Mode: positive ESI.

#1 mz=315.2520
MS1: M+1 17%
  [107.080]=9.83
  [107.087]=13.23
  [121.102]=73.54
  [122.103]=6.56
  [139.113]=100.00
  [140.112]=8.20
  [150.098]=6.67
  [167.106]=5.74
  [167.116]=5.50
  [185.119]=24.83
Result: [M+H]+ of C18H34O4; best candidate, uncertain: Dibutyl sebacate, CCCCOC(=O)CCCCCCCCC(=O)OCCCC. Likely class: Fatty Acyls. Estimated probability 0.61. It comes off at 2.3 min. CE 20.
Peaks:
- 107.087 = C8H11+
- 121.102 = C9H13+ (C9H22O4 lost)
- 139.113 = C9H15O+ (C9H20O3 lost)
- 167.106 = C10H15O2+ (C8H20O2 lost)
Structure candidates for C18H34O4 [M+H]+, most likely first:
- Dibutyl sebacate, CCCCOC(=O)CCCCCCCCC(=O)OCCCC: 0.61
- bis(2-methylpropyl) decanedioate, CC(C)COC(=O)CCCCCCCCC(=O)OCC(C)C: 0.06
- none of these: 0.33

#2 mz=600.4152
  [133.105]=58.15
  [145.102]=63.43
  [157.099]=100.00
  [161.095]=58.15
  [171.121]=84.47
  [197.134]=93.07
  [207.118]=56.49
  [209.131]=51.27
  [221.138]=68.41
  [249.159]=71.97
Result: Unassigned. It comes off at 2.4 min. CE 20.

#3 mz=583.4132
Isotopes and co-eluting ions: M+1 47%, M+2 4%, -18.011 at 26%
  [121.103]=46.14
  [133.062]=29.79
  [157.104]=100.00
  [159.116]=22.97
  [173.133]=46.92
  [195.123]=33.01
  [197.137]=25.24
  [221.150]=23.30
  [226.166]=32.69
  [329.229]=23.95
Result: Best ion formula, uncertain: C40H55O3+. This scan alone may not settle the call. Some main peaks are unassigned, so the spectrum may be mixed. It comes off at 2.4 min. CE 20.

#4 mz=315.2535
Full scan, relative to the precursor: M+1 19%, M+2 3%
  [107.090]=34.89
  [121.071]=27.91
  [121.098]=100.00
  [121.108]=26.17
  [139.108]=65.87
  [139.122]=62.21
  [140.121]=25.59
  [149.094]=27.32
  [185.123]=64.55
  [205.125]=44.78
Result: Composition C18H35O4+; not identified further. This scan alone may not settle the call. Some main peaks are unassigned, so the spectrum may be mixed. It comes off at 2.3 min. CE 20.

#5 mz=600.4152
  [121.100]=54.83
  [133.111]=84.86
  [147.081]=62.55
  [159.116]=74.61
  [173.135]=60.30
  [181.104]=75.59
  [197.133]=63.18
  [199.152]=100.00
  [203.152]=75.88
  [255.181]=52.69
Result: No confident match or formula. It comes off at 2.4 min. CE 20.

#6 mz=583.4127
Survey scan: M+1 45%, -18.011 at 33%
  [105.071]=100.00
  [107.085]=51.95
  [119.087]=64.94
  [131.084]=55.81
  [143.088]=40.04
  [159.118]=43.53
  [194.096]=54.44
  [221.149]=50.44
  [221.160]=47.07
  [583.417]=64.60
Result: Best ion formula, uncertain: C40H55O3+. This scan alone may not settle the call. Some main peaks are unassigned, so the spectrum may be mixed. It comes off at 2.5 min. CE 20.

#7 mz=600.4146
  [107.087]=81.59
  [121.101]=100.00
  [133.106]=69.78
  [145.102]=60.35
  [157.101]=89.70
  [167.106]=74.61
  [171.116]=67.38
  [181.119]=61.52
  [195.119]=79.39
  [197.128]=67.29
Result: By mass alone: 107.087 C8H11+. It comes off at 2.5 min. CE 20.

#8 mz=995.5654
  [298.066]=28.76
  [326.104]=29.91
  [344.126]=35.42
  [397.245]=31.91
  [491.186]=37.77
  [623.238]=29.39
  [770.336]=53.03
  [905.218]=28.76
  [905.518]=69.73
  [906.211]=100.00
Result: Reads as multiply charged ion. This ion alone may not settle the call. Estimated probability 0.90. The spectrum may be mixed. It comes off at 2.1 min. CE 20.

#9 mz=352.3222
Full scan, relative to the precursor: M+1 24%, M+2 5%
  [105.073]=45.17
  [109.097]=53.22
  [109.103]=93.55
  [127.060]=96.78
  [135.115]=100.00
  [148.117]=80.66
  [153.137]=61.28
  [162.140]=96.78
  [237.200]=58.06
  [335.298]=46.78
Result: Best ion formula, uncertain: C22H42NO2+. This scan alone may not settle the call. Some main peaks are unassigned, so the spectrum may be mixed. It comes off at 2.2 min. CE 20.

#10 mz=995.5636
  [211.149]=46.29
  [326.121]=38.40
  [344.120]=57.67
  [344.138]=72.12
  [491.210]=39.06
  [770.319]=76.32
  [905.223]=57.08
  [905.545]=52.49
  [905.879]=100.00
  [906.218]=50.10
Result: Reads as multiply charged ion. This ion alone may not settle the call. Estimated probability 0.90. The spectrum may be mixed. It comes off at 2.1 min. CE 20.

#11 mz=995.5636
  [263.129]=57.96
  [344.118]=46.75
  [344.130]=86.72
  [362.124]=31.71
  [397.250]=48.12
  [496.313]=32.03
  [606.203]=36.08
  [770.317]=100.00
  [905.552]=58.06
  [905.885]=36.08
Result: Reads as multiply charged ion. This ion alone may not settle the call. Estimated probability 0.90. The spectrum may be mixed. It comes off at 2.1 min. CE 20.

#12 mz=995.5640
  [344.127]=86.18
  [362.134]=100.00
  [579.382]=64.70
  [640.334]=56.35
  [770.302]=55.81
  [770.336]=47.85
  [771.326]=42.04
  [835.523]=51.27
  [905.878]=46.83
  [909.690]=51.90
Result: Reads as multiply charged ion. This ion alone may not settle the call. Estimated probability 0.90. The spectrum may be mixed. It comes off at 2.1 min. CE 20.

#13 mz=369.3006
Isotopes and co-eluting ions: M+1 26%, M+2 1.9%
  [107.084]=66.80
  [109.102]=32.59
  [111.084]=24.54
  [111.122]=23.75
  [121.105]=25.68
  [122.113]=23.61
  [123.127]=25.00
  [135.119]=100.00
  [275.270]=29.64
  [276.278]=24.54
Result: By mass alone: 109.102 C8H13+. It comes off at 2.2 min. CE 20.

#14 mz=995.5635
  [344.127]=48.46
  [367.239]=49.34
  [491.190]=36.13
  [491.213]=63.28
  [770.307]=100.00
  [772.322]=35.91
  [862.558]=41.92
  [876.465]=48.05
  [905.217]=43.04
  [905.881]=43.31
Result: Reads as multiply charged ion. This ion alone may not settle the call. Estimated probability 0.90. The spectrum may be mixed. It comes off at 2.1 min. CE 20.

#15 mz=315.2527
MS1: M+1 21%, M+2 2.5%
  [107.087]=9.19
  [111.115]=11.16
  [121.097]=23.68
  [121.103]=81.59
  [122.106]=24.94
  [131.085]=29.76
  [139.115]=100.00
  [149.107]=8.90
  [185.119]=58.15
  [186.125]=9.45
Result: Composition C18H35O4+; not identified further. Likely class: Fatty Acyls. Estimated probability 1.00. It comes off at 2.3 min. CE 20.
Peaks:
- 107.087 = C8H11+
- 121.103 = C9H13+ (C9H22O4 lost)
- 131.085 = C10H11+ (C8H24O4 lost)
- 185.119 = C10H17O3+ (C8H18O lost)

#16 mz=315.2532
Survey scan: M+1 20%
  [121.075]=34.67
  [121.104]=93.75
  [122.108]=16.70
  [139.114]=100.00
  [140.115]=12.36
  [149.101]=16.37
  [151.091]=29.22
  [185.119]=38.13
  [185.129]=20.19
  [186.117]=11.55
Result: Composition C18H35O4+; not identified further. Some main peaks are unassigned, so the spectrum may be mixed. It comes off at 2.3 min. CE 20.

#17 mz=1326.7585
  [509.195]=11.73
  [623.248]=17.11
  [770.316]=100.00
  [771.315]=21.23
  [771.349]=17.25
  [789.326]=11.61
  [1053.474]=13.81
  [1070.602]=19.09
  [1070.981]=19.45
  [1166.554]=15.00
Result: Reads as multiply charged ion. This ion alone may not settle the call. Estimated probability 0.90. The spectrum may be mixed. It comes off at 2.1 min. CE 20.

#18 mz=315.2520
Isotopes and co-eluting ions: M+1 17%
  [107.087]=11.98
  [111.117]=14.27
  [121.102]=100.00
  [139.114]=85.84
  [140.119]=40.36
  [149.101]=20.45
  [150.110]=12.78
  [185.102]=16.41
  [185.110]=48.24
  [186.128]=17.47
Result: Composition C18H35O4+; not identified further. Some main peaks are unassigned, so the spectrum may be mixed. It comes off at 2.3 min. CE 20.

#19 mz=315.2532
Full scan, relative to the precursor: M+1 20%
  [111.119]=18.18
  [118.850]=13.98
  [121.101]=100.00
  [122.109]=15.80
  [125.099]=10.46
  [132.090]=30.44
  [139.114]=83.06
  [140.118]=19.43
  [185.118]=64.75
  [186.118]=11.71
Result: [M+H]+ of C18H34O4; best candidate, uncertain: Dibutyl sebacate, CCCCOC(=O)CCCCCCCCC(=O)OCCCC. This scan alone may not settle the call. Estimated probability 0.51. It comes off at 2.3 min. CE 20.
Peaks:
- 111.119 = C8H15+
- 121.101 = C9H13+ (C9H22O4 lost)
- 185.118 = C10H17O3+ (C8H18O lost)
Structure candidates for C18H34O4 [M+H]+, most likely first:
- Dibutyl sebacate, CCCCOC(=O)CCCCCCCCC(=O)OCCCC: 0.51
- 10-octoxy-10-oxodecanoic acid, CCCCCCCCOC(=O)CCCCCCCCC(=O)O: 0.05
- bis(2-methylpropyl) decanedioate, CC(C)COC(=O)CCCCCCCCC(=O)OCC(C)C: 0.04
- none of these: 0.40

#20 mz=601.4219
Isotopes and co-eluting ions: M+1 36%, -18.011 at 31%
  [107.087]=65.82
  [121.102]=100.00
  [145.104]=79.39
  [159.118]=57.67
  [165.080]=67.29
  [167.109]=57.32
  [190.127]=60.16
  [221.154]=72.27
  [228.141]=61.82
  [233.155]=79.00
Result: Best ion formula, uncertain: C40H57O4+. Likely class: Prenol lipids. Estimated probability 0.69. It comes off at 2.4 min. CE 20.
Peaks:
- 107.087 = C8H11+
- 121.102 = C9H13+
- 159.118 = C12H15+
- 221.154 = C14H21O2+
- 233.155 = C15H21O2+
Structure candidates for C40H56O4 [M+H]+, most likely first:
- 9'-cis-neoxanthin, CC(C=C=C1C(C)(C)CC(O)CC1(C)O)=CC=CC(C)=CC=CC=C(C)C=CC=C(C)C=CC12OC1(C)CC(O)CC2(C)C: 0.10
- Nostoxanthin, CC(C=CC=C(C)C=CC1=C(C)CC(O)C(O)C1(C)C)=CC=CC=C(C)C=CC=C(C)C=CC1=C(C)CC(O)C(O)C1(C)C: 0.05
- violaxanthin, CC(C=CC=C(C)C=CC12OC1(C)CC(O)CC2(C)C)=CC=CC=C(C)C=CC=C(C)C=CC12OC1(C)CC(O)CC2(C)C: 0.04
- none of these: 0.81

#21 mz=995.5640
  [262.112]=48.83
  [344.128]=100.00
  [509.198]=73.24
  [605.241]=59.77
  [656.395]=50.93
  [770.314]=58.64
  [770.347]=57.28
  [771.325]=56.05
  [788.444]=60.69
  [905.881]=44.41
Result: Reads as multiply charged ion. This ion alone may not settle the call. Estimated probability 0.90. The spectrum may be mixed. It comes off at 2.1 min. CE 20.

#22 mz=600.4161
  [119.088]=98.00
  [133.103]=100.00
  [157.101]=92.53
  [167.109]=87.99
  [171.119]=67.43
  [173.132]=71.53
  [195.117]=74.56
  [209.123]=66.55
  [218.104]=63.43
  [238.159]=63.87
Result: No confident match or formula. It comes off at 2.4 min. CE 20.

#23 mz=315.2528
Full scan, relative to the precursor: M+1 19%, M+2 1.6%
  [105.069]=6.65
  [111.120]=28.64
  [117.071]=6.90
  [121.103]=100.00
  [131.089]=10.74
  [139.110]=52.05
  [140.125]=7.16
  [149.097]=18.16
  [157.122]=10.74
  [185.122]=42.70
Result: Composition C18H35O4+; not identified further. This scan alone may not settle the call. Some main peaks are unassigned, so the spectrum may be mixed. It comes off at 2.3 min. CE 20.

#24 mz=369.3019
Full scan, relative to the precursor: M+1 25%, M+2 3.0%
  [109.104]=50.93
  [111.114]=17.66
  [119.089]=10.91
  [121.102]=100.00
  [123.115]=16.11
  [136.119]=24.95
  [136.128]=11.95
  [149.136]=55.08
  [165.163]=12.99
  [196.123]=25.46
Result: By mass alone: 121.102 C9H13+. It comes off at 2.2 min. CE 20.

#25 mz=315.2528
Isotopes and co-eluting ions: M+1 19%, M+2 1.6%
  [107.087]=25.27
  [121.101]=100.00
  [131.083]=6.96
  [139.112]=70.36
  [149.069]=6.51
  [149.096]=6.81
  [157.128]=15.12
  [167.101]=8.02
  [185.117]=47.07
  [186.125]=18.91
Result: Tentatively Dibutyl sebacate, CCCCOC(=O)CCCCCCCCC(=O)OCCCC or a related isomer (C18H34O4, [M+H]+). Likely class: Fatty Acyls. Estimated probability 0.57. It comes off at 2.3 min. CE 20.
Peaks:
- 107.087 = C8H11+
- 121.101 = C9H13+ (C9H22O4 lost)
- 139.112 = C9H15O+ (C9H20O3 lost)
- 149.096 = C10H13O+ (C8H22O3 lost)
- 185.117 = C10H17O3+ (C8H18O lost)
Structure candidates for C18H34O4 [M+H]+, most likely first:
- Dibutyl sebacate, CCCCOC(=O)CCCCCCCCC(=O)OCCCC: 0.37
- bis(2-methylpropyl) decanedioate, CC(C)COC(=O)CCCCCCCCC(=O)OCC(C)C: 0.09
- 10-octoxy-10-oxodecanoic acid, CCCCCCCCOC(=O)CCCCCCCCC(=O)O: 0.06
- none of these: 0.48

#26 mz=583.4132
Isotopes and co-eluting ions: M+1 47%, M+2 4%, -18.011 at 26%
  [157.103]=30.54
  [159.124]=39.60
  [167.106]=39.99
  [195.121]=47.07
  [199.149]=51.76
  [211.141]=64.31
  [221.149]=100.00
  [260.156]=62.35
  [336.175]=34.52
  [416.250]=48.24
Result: Best ion formula, uncertain: C40H55O3+. This scan alone may not settle the call. Some main peaks are unassigned, so the spectrum may be mixed. It comes off at 2.4 min. CE 20.

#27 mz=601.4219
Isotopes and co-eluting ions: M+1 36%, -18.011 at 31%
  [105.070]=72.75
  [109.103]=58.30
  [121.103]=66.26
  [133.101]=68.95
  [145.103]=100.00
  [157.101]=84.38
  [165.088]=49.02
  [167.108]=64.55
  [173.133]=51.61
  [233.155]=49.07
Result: Best ion formula, uncertain: C40H57O4+. Likely class: Prenol lipids. Estimated probability 0.83. It comes off at 2.4 min. CE 20.
Peaks:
- 105.070 = C8H9+
- 121.103 = C9H13+
- 133.101 = C10H13+
- 145.103 = C11H13+
- 157.101 = C12H13+
- 167.108 = C10H15O2+
- 173.133 = C13H17+
- 233.155 = C15H21O2+

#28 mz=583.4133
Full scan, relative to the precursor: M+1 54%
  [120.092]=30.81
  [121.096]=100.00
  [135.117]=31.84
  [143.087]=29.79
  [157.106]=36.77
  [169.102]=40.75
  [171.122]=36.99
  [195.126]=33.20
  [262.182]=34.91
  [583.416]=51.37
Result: Best ion formula, uncertain: C40H55O3+. This scan alone may not settle the call. Some main peaks are unassigned, so the spectrum may be mixed. It comes off at 2.4 min. CE 20.

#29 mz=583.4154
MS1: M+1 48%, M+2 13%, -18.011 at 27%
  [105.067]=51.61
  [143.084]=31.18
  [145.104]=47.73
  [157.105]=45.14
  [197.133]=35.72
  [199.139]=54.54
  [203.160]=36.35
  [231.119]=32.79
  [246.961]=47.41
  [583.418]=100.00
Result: Best ion formula, uncertain: C40H55O3+. This scan alone may not settle the call. Some main peaks are unassigned, so the spectrum may be mixed. It comes off at 2.4 min. CE 20.

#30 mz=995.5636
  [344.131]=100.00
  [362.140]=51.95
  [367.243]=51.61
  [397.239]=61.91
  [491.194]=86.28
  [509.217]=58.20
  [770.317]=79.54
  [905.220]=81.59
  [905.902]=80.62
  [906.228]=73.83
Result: Reads as multiply charged ion. This ion alone may not settle the call. Estimated probability 0.90. The spectrum may be mixed. It comes off at 2.1 min. CE 20.

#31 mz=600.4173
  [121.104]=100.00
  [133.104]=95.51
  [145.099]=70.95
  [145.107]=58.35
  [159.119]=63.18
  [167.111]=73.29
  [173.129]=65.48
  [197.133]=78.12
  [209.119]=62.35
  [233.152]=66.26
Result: Not annotated. It comes off at 2.4 min. CE 20.

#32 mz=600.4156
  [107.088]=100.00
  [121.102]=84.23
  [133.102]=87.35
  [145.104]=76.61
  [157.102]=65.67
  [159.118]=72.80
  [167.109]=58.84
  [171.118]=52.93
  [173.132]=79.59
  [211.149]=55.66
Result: By mass alone: 157.102 C12H13+, 133.102 C10H13+, 121.102 C9H13+. It comes off at 2.4 min. CE 20.

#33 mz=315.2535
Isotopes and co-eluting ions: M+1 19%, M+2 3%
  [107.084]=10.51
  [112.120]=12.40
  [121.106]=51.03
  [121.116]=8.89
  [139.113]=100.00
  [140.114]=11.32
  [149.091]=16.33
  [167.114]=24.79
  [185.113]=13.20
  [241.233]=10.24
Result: Ion C18H35O4+, likely [M+H]+ of C18H34O4; structure open. Some main peaks are unassigned, so the spectrum may be mixed. It comes off at 2.3 min. CE 20.

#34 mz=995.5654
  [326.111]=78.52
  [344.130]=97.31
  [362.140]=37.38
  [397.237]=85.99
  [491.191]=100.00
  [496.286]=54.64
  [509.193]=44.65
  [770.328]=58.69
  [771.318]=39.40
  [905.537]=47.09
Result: Reads as multiply charged ion. This ion alone may not settle the call. Estimated probability 0.90. The spectrum may be mixed. It comes off at 2.1 min. CE 20.

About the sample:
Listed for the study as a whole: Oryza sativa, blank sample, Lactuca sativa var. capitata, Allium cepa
MS platform: Waters Xevo G2 Q-Tof
Sample metadata: organism: Cichorium endivia; growth med: soil (promix and vermiculite); tissue: leaf, stem
Dataset: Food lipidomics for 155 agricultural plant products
